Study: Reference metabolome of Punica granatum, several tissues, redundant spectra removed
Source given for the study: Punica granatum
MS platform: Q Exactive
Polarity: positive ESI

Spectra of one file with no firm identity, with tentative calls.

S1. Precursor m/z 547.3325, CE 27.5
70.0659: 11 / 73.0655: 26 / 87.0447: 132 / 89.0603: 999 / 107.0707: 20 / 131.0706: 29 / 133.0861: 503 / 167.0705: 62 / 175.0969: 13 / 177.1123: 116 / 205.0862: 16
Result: Likely dodecaethylene glycol, OCCOCCOCCOCCOCCOCCOCCOCCOCCOCCOCCOCCO (C24H50O13, [M+H]+). Likely class: Organooxygen compounds. Confidence 0.84.
Candidates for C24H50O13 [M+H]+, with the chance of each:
- dodecaethylene glycol, OCCOCCOCCOCCOCCOCCOCCOCCOCCOCCOCCOCCO (84%)
- none of these (16%)
Assigned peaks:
- 177.1123 C8H17O4+
- 167.0705 C9H11O3+
- 133.0861 C6H13O3+
- 89.0603 C4H9O2+
- 87.0447 C4H7O2+

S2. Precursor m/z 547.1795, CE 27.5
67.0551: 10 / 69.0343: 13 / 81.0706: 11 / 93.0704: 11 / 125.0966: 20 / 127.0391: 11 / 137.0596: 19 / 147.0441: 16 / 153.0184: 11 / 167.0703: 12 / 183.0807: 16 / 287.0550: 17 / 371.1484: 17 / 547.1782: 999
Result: Precursor loses C6H8O6 to 371.1484. Low-mass fragments fit 127.0391 C6H7O3+, 125.0966 C8H13O+, 93.0704 C7H9+. No formula scored well. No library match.

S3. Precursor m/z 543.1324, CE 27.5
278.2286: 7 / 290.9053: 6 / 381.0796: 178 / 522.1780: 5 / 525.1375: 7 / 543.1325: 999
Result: Ion formula probably C21H28NaO15+. Confidence 0.64.
Assigned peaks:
- 543.1325 precursor
- 381.0796 C15H18NaO10+

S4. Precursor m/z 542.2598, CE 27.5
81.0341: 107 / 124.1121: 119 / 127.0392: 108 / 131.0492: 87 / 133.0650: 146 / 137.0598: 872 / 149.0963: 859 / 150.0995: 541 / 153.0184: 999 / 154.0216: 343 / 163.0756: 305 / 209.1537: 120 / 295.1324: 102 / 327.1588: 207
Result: Likely formula C26H36O11 ([M+NH4]+, ion C26H40NO11+). Confidence 0.82.
Candidates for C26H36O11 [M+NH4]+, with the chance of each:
- Secoisolariciresinol monoglucoside, COc1cc(CC(CO)C(COC2OC(CO)C(O)C(O)C2O)Cc2ccc(O)c(OC)c2)ccc1O (32%)
- COc1cc(CC(CO)C(CO)Cc2ccc(OC3OC(CO)C(O)C(O)C3O)c(OC)c2)ccc1O (5%)
- CC1=CC(=O)CC(C)(C)C1CCC(C)OC1OC(COC(=O)c2cc(O)c(O)c(O)c2)C(O)C(O)C1O (4%)
- none of these (59%)
Assigned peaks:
- 295.1324 C19H19O3+
- 209.1537 C13H21O2+
- 163.0756 C10H11O2+
- 153.0184 C7H5O4+
- 149.0963 C10H13O+
- 137.0598 C8H9O2+
- 133.0650 C9H9O+
- 131.0492 C9H7O+
- 127.0392 C6H7O3+
- 81.0341 C5H5O+

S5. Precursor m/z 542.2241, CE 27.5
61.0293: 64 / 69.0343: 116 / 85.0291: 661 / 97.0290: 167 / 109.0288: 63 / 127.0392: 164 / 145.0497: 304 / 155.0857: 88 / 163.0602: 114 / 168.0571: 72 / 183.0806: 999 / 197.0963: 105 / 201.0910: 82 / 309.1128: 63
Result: Ion formula probably C25H36NO12+. Confidence 0.83.
Assigned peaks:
- 201.0910 C13H13O2+
- 197.0963 C14H13O+
- 183.0806 C13H11O+
- 163.0602 C6H11O5+
- 155.0857 C12H11+
- 145.0497 C6H9O4+
- 127.0392 C6H7O3+
- 109.0288 C6H5O2+
- 97.0290 C5H5O2+
- 85.0291 C4H5O2+
- 69.0343 C4H5O+
- 61.0293 C2H5O2+

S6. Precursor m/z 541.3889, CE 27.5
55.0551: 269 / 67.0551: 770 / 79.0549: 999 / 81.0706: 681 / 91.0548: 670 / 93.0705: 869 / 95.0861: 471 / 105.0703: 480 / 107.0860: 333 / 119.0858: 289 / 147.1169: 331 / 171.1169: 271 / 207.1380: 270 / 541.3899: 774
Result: Ion formula probably C34H53O5+.
Assigned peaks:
- 541.3899 precursor
- 207.1380 C13H19O2+
- 171.1169 C13H15+
- 147.1169 C11H15+
- 119.0858 C9H11+
- 107.0860 C8H11+
- 105.0703 C8H9+
- 95.0861 C7H11+
- 93.0705 C7H9+
- 91.0548 C7H7+
- 81.0706 C6H9+
- 79.0549 C6H7+
- 67.0551 C5H7+
- 55.0551 C4H7+

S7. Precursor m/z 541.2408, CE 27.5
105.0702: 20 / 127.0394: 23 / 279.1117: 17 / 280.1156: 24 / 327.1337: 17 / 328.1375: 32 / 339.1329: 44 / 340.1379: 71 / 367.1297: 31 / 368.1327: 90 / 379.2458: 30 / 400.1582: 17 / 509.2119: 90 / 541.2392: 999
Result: Low-mass fragments fit 127.0394 C6H7O3+, 105.0702 C8H9+. No formula scored well. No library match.

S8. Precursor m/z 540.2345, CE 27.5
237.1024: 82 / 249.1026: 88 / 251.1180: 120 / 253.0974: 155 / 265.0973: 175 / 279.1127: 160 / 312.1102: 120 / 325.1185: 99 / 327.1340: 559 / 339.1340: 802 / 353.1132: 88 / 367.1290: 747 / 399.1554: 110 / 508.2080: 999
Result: Precursor loses CH4O to 508.2080. Candidate ion formulas, none certain: C28H34N3O8+ (score 0.44, explains 91%); C24H40NNaO9P+ (score 0.25, explains 100%). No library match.

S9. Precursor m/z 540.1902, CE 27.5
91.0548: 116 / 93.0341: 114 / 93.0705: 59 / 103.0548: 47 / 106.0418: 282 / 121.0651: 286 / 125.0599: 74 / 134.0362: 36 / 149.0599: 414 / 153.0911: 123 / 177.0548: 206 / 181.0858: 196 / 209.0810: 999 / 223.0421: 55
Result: Low-mass fragments fit 125.0599 C7H9O2+, 121.0651 C8H9O+, 93.0705 C7H9+, 91.0548 C7H7+. Candidate ion formulas, none certain: C25H34NO10S+ (score 0.36, explains 90%); C19H35NNaO15+ (score 0.17, explains 90%). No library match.

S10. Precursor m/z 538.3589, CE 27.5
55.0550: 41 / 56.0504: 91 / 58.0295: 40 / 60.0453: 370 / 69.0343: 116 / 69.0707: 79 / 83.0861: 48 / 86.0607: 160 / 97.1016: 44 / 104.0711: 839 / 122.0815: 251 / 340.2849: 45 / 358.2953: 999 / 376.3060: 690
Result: Ion formula probably C26H52NO10+. Confidence 0.51.
Assigned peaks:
- 376.3060 C20H42NO5+
- 358.2953 C20H40NO4+
- 340.2849 C20H38NO3+
- 122.0815 C4H12NO3+
- 104.0711 C4H10NO2+
- 97.1016 C7H13+
- 86.0607 C4H8NO+
- 83.0861 C6H11+
- 69.0707 C5H9+
- 69.0343 C4H5O+
- 60.0453 C2H6NO+
- 58.0295 C2H4NO+
- 56.0504 C3H6N+
- 55.0550 C4H7+

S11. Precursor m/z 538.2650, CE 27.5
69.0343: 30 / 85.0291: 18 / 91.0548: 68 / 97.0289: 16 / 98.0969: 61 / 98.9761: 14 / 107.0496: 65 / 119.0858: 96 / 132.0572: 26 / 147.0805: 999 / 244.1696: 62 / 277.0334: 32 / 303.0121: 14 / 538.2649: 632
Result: Ion formula probably C27H40NO10+. Confidence 0.70.
Assigned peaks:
- 538.2649 precursor
- 244.1696 C16H22NO+
- 147.0805 C10H11O+
- 119.0858 C9H11+
- 107.0496 C7H7O+
- 98.0969 C6H12N+
- 91.0548 C7H7+

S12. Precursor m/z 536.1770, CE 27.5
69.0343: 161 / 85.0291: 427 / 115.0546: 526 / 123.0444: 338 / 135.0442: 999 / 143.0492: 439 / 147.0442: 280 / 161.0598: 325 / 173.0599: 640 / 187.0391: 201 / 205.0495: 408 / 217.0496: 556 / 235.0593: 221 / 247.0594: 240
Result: Ion formula probably C25H30NO12+. Confidence 0.62.
Assigned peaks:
- 217.0496 C12H9O4+
- 205.0495 C11H9O4+
- 187.0391 C11H7O3+
- 173.0599 C11H9O2+
- 161.0598 C10H9O2+
- 147.0442 C9H7O2+
- 143.0492 C10H7O+
- 135.0442 C8H7O2+
- 123.0444 C7H7O2+
- 115.0546 C9H7+
- 85.0291 C4H5O2+
- 69.0343 C4H5O+

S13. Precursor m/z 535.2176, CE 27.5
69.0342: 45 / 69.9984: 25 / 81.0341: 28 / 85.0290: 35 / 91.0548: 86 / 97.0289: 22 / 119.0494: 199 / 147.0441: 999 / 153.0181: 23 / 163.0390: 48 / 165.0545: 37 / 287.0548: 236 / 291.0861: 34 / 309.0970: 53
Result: Likely formula C27H34O11 ([M+H]+, ion C27H35O11+). Confidence 0.89.
Candidates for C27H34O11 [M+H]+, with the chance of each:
- O=C(O)CC1CCC(=O)C1CC=CCCOC1OC(COC(=O)C=Cc2ccc(O)cc2)C(O)C(O)C1O (in silico) (13%)
- none of these (87%)
Assigned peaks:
- 309.0970 C15H17O7+
- 287.0548 C15H11O6+
- 163.0390 C9H7O3+
- 147.0441 C9H7O2+
- 119.0494 C8H7O+
- 91.0548 C7H7+
- 69.0342 C4H5O+

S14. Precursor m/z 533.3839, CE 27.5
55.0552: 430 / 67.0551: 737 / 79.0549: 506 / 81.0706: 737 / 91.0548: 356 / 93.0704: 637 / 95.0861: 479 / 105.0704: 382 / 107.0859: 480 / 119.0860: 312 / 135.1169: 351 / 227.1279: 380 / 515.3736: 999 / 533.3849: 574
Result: Likely formula C32H52O6 ([M+H]+, ion C32H53O6+). Confidence 0.76.
Assigned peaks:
- 533.3849 precursor
- 515.3736 C32H51O5+
- 227.1279 C12H19O4+
- 135.1169 C10H15+
- 119.0860 C9H11+
- 107.0859 C8H11+
- 105.0704 C8H9+
- 95.0861 C7H11+
- 93.0704 C7H9+
- 91.0548 C7H7+
- 81.0706 C6H9+
- 79.0549 C6H7+
- 67.0551 C5H7+
- 55.0552 C4H7+

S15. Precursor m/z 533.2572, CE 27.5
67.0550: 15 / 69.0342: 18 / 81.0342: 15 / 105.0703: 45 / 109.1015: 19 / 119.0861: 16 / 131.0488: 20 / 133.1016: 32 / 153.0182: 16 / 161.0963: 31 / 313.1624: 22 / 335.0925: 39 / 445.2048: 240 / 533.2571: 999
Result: Low-mass fragments fit 153.0182 C7H5O4+, 133.1016 C10H13+, 119.0861 C9H11+, 109.1015 C8H13+, 105.0703 C8H9+. Candidate ion formulas, none certain: C23H42NaO12+ (score 0.27, explains 74%); C29H41O7S+ (score 0.13, explains 74%). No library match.

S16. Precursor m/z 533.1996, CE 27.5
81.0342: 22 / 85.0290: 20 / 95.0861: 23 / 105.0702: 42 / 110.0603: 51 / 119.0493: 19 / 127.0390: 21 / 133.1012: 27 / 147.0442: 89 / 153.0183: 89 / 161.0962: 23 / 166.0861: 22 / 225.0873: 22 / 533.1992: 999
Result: Low-mass fragments fit 133.1012 C10H13+, 127.0390 C6H7O3+, 110.0603 C6H8NO+, 105.0702 C8H9+, 95.0861 C7H11+, 85.0290 C4H5O2+. No formula scored well. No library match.

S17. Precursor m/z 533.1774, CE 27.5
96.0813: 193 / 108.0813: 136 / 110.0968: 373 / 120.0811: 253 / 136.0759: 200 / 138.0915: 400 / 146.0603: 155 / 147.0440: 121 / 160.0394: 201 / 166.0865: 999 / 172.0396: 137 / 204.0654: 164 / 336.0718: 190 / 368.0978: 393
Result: Low-mass fragments fit 166.0865 C9H12NO2+, 138.0915 C8H12NO+, 136.0759 C8H10NO+, 120.0811 C8H10N+, 110.0968 C7H12N+, 108.0813 C7H10N+, 96.0813 C6H10N+. Often a marker: 136.0759 (tyrosine immonium), 120.0811 (phenylalanine immonium); isomers are possible. Candidate ion formulas, none certain: C25H29N2O11+ (score 0.21, explains 100%). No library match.

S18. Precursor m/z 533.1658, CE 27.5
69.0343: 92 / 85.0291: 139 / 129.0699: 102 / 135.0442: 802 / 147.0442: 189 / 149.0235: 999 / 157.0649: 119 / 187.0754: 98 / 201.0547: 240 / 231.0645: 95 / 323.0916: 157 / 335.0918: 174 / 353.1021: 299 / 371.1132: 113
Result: [M+H]+ of C26H28O12; a weak lead is OCC1OC(OC2OC(c3ccc4c(c3)OCO4)C3COC(c4ccc5c(c4)OCO5)C23)C(O)C(O)C1O or something close to it. Confidence 0.50.
Candidates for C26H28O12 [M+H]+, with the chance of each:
- OCC1OC(OC2OC(c3ccc4c(c3)OCO4)C3COC(c4ccc5c(c4)OCO5)C23)C(O)C(O)C1O (24%)
- Sesaminol glucoside, OCC1OC(Oc2cc3c(cc2C2OCC4C(c5ccc6c(c5)OCO6)OCC24)OCO3)C(O)C(O)C1O (5%)
- none of these (71%)
Assigned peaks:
- 371.1132 C20H19O7+
- 353.1021 C20H17O6+
- 335.0918 C20H15O5+
- 323.0916 C19H15O5+
- 201.0547 C12H9O3+
- 187.0754 C12H11O2+
- 157.0649 C11H9O+
- 149.0235 C8H5O3+
- 147.0442 C9H7O2+
- 135.0442 C8H7O2+
- 129.0699 C10H9+
- 85.0291 C4H5O2+
- 69.0343 C4H5O+

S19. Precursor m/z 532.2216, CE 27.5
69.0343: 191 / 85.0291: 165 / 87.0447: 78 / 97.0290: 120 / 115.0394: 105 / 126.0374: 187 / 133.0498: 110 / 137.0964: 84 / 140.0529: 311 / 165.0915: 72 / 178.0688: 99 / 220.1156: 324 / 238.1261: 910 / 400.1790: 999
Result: Precursor loses C5H8O4 to 400.1790. Low-mass fragments fit 165.0915 C10H13O2+, 137.0964 C9H13O+, 133.0498 C5H9O4+, 115.0394 C5H7O3+, 97.0290 C5H5O2+, 87.0447 C4H7O2+. Candidate ion formulas, none certain: C24H38NO10S+ (score 0.23, explains 87%). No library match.

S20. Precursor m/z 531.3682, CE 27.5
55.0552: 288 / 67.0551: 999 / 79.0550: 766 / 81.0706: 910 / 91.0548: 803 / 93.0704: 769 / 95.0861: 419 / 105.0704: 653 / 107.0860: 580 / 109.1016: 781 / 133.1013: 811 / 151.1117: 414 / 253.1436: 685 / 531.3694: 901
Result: Likely formula C32H50O6 ([M+H]+, ion C32H51O6+). Confidence 0.73.
Assigned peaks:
- 531.3694 precursor
- 253.1436 C14H21O4+
- 151.1117 C10H15O+
- 133.1013 C10H13+
- 109.1016 C8H13+
- 107.0860 C8H11+
- 105.0704 C8H9+
- 95.0861 C7H11+
- 93.0704 C7H9+
- 91.0548 C7H7+
- 81.0706 C6H9+
- 79.0550 C6H7+
- 67.0551 C5H7+
- 55.0552 C4H7+

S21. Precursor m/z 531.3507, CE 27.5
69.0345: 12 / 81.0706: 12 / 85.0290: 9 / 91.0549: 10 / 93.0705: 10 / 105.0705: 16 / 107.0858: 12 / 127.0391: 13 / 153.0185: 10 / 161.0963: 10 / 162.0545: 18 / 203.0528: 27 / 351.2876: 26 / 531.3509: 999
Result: Precursor loses C6H12O6 to 351.2876. Low-mass fragments fit 127.0391 C6H7O3+, 107.0858 C8H11+, 105.0705 C8H9+, 93.0705 C7H9+, 85.0290 C4H5O2+. No formula scored well. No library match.

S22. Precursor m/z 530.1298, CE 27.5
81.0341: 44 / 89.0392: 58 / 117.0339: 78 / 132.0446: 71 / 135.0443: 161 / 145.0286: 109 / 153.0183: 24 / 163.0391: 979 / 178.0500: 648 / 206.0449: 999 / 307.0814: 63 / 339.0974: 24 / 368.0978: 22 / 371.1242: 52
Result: Ion formula probably C25H24NO12+. Confidence 0.51.
Assigned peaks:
- 307.0814 C15H15O7+
- 206.0449 C10H8NO4+
- 178.0500 C9H8NO3+
- 163.0391 C9H7O3+
- 145.0286 C9H5O2+
- 135.0443 C8H7O2+
- 132.0446 C8H6NO+
- 117.0339 C8H5O+
- 89.0392 C7H5+
- 81.0341 C5H5O+

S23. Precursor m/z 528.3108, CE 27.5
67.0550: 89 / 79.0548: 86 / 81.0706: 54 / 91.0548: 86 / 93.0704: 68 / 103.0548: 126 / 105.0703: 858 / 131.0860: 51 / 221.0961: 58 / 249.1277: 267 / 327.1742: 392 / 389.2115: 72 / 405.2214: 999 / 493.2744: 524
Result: Precursor loses H2O + NH3 to 493.2744. Low-mass fragments fit 131.0860 C10H11+, 105.0703 C8H9+, 103.0548 C8H7+, 93.0704 C7H9+, 91.0548 C7H7+. No formula scored well. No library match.

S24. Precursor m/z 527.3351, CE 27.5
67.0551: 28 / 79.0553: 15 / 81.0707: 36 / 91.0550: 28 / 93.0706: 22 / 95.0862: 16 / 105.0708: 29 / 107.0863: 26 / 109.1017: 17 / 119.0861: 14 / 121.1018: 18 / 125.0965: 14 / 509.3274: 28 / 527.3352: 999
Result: Low-mass fragments fit 125.0965 C8H13O+, 121.1018 C9H13+, 119.0861 C9H11+, 109.1017 C8H13+, 95.0862 C7H11+. No formula scored well. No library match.

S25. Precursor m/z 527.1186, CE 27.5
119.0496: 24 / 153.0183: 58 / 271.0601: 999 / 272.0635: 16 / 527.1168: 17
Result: Ion formula probably C26H23O12+. Confidence 0.83.
Assigned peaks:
- 527.1168 precursor
- 271.0601 C15H11O5+
- 153.0183 C7H5O4+

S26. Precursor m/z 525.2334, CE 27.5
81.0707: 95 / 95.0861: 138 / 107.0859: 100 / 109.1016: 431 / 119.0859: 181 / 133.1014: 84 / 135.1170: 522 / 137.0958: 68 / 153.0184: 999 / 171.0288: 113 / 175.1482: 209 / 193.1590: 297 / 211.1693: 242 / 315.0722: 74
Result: Likely formula C26H36O11 ([M+H]+, ion C26H37O11+). Likely class: Fatty Acyls. Confidence 0.83.
Candidates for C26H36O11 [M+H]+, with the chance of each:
- CC1=CC(=O)CC(C)(C)C1CCC(C)OC1OC(COC(=O)c2cc(O)c(O)c(O)c2)C(O)C(O)C1O (30%)
- none of these (70%)
Assigned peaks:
- 315.0722 C13H15O9+
- 211.1693 C13H23O2+
- 193.1590 C13H21O+
- 175.1482 C13H19+
- 171.0288 C7H7O5+
- 153.0184 C7H5O4+
- 137.0958 C9H13O+
- 135.1170 C10H15+
- 133.1014 C10H13+
- 119.0859 C9H11+
- 109.1016 C8H13+
- 107.0859 C8H11+
- 95.0861 C7H11+
- 81.0707 C6H9+

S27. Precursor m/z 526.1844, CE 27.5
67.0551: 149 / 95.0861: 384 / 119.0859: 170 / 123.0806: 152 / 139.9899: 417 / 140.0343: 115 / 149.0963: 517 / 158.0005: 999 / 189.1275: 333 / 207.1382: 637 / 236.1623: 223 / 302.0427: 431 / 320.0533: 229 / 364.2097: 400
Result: Low-mass fragments fit 149.0963 C10H13O+, 140.0343 C6H6NO3+, 123.0806 C8H11O+, 119.0859 C9H11+, 95.0861 C7H11+. Candidate ion formulas, none certain: C24H33NO10P+ (score 0.43, explains 83%). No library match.

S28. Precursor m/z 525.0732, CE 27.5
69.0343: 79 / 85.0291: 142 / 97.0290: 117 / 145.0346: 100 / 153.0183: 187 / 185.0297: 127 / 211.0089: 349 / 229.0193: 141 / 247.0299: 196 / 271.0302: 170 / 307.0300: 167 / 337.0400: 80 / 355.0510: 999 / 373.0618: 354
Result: Candidate ion formulas, none certain: C18H21O18+ (score 0.51, explains 84%). If C18H21O18+: fragment formulas: 373.0618 C11H17O14+, 355.0510 C11H15O13+, 337.0400 C11H13O12+, 307.0300 C10H11O11+, 271.0302 C7H11O11+, 247.0299 C5H11O11+, 229.0193 C5H9O10+, 211.0089 C5H7O9+, 185.0297 C4H9O8+, 153.0183 C7H5O4+, 97.0290 C5H5O2+, 85.0291 C4H5O2+, 69.0343 C4H5O+. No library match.

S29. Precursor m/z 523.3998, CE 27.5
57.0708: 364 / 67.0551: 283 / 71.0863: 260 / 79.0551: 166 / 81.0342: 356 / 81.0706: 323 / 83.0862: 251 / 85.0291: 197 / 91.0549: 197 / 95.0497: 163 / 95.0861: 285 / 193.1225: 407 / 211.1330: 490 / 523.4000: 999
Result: Ion formula probably C31H55O6+. Confidence 0.81.
Assigned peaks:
- 523.4000 precursor
- 211.1330 C12H19O3+
- 193.1225 C12H17O2+
- 95.0861 C7H11+
- 95.0497 C6H7O+
- 91.0549 C7H7+
- 85.0291 C4H5O2+
- 83.0862 C6H11+
- 81.0706 C6H9+
- 81.0342 C5H5O+
- 79.0551 C6H7+
- 71.0863 C5H11+
- 67.0551 C5H7+
- 57.0708 C4H9+
